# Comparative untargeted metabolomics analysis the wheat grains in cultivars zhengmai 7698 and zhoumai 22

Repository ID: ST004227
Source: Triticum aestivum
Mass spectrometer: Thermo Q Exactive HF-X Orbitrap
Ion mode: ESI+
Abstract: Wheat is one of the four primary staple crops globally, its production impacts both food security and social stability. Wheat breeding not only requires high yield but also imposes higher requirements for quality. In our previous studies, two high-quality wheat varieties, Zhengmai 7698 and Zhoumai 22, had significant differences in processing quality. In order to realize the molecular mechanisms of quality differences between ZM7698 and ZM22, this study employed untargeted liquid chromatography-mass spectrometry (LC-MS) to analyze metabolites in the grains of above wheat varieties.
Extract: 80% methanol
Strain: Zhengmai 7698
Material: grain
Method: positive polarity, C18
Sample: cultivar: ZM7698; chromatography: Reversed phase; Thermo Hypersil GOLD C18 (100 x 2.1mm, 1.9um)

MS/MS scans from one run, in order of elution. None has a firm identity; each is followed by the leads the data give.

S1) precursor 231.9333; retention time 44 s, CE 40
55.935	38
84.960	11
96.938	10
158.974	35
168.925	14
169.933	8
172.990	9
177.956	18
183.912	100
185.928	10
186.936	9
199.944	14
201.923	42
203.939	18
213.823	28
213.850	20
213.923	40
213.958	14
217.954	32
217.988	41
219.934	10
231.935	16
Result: Reads as inorganic or metal-containing ion. The spectrum may be mixed.

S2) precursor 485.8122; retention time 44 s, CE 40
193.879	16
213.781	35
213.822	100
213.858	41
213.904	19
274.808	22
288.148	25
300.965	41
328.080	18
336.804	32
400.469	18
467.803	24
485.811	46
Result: Reads as inorganic or metal-containing ion.

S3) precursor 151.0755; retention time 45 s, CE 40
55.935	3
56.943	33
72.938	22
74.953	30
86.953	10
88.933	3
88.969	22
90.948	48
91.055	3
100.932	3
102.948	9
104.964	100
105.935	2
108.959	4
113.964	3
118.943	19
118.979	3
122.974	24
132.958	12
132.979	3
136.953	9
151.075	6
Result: Reads as inorganic or metal-containing ion. The spectrum may be mixed.
